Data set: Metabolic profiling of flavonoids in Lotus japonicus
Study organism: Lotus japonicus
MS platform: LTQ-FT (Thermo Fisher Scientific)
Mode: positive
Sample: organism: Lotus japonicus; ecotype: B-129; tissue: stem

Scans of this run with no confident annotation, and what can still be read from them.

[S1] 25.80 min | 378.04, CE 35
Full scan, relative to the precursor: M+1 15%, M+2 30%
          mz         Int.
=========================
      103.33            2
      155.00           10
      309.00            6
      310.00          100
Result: Tentative composition C15H17Cl3N3O2+. The selected precursor is its M+2 isotope peak.

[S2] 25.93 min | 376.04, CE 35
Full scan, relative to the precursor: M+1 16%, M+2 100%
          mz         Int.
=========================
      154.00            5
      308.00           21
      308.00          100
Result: Best structure, with high confidence: Prochloraz, CCCN(CCOc1c(Cl)cc(Cl)cc1Cl)C(=O)n1ccnc1 (C15H16Cl3N3O2, [M+H]+). A better scan would help confirm this. Estimated probability 0.91.
Chance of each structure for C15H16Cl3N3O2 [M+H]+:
  Prochloraz, CCCN(CCOc1c(Cl)cc(Cl)cc1Cl)C(=O)n1ccnc1 (0.91)
  none of these (0.09)

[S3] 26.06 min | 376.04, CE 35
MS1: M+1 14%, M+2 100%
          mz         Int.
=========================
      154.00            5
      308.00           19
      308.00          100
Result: Best structure, with high confidence: Prochloraz, CCCN(CCOc1c(Cl)cc(Cl)cc1Cl)C(=O)n1ccnc1 (C15H16Cl3N3O2, [M+H]+). A better scan would help confirm this. Estimated probability 0.91.
Chance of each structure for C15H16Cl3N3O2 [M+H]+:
  Prochloraz, CCCN(CCOc1c(Cl)cc(Cl)cc1Cl)C(=O)n1ccnc1 (0.91)
  none of these (0.09)

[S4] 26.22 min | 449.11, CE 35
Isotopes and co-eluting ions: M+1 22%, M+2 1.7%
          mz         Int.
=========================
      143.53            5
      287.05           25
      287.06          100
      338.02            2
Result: Tentative composition C21H21O11+. This spectrum alone may not be enough to confirm it. Estimated probability 0.59.

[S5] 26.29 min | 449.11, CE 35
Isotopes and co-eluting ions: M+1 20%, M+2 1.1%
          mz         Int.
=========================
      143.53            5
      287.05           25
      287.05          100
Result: Tentative composition C21H21O11+. This spectrum alone may not be enough to confirm it. Estimated probability 0.59.

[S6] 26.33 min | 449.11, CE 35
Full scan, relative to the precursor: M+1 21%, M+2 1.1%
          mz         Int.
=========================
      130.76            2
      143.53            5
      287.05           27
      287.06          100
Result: Tentative composition C21H21O11+. This spectrum alone may not be enough to confirm it. Estimated probability 0.64.

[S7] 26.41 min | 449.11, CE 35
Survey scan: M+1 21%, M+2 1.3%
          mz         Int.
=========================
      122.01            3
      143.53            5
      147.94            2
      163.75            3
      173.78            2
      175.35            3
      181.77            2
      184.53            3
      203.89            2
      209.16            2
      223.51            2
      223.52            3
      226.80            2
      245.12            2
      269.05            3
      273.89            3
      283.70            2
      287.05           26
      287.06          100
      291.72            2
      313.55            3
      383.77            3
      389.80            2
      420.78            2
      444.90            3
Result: Tentative composition C21H21O11+. This spectrum alone may not be enough to confirm it. Estimated probability 0.59.

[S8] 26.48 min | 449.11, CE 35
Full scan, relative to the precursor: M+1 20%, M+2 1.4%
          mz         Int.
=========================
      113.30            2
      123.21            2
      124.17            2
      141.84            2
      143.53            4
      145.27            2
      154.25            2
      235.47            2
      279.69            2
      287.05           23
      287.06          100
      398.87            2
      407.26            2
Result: Tentative composition C21H21O11+. This spectrum alone may not be enough to confirm it. Estimated probability 0.58.

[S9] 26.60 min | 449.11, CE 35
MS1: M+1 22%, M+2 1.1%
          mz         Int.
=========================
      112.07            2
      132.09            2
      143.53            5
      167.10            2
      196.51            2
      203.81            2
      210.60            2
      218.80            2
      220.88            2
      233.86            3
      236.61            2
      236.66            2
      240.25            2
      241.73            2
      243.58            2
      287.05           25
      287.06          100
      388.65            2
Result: Tentative composition C21H21O11+. This spectrum alone may not be enough to confirm it. Estimated probability 0.71.

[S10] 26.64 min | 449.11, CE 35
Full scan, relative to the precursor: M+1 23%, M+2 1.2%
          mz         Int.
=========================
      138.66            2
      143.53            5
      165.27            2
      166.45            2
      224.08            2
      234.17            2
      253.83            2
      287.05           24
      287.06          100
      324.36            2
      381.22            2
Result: Tentative composition C21H21O11+. This spectrum alone may not be enough to confirm it. Estimated probability 0.66.
Chance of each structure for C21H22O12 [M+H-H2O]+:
  O=C1c2c(cc(O)c(C3OC(CO)C(O)C(O)C3O)c2O)OC(c2ccc(O)c(O)c2)C1O (0.19)
  none of these (0.81)

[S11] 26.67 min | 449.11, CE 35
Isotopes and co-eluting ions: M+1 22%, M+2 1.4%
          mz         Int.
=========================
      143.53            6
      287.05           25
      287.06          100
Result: Tentative composition C21H21O11+. This spectrum alone may not be enough to confirm it. Estimated probability 0.53.

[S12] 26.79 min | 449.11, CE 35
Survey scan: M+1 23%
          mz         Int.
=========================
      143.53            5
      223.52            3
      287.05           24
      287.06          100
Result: Tentative composition C21H21O11+. This spectrum alone may not be enough to confirm it. Estimated probability 0.61.

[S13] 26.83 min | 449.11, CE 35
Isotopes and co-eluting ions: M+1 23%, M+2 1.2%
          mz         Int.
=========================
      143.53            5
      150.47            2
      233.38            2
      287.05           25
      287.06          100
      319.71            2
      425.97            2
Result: Tentative composition C21H21O11+. This spectrum alone may not be enough to confirm it. Estimated probability 0.60.

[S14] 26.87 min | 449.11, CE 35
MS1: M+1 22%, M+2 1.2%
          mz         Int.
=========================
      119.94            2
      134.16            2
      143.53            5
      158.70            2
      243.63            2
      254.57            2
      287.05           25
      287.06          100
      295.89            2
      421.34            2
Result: Tentative composition C21H21O11+. This spectrum alone may not be enough to confirm it. Estimated probability 0.69.

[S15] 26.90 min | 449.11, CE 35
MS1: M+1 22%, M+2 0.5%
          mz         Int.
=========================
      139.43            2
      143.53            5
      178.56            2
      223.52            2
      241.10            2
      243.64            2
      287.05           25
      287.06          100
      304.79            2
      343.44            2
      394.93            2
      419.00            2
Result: Tentative composition C21H21O11+. This spectrum alone may not be enough to confirm it. Estimated probability 0.63.

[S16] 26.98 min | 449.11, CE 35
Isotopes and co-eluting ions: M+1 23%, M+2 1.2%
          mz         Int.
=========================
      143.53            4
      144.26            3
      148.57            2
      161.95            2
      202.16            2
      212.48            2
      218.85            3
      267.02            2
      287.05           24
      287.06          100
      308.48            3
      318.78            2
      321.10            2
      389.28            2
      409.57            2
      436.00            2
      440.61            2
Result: Tentative composition C21H21O11+. This spectrum alone may not be enough to confirm it. Estimated probability 0.56.
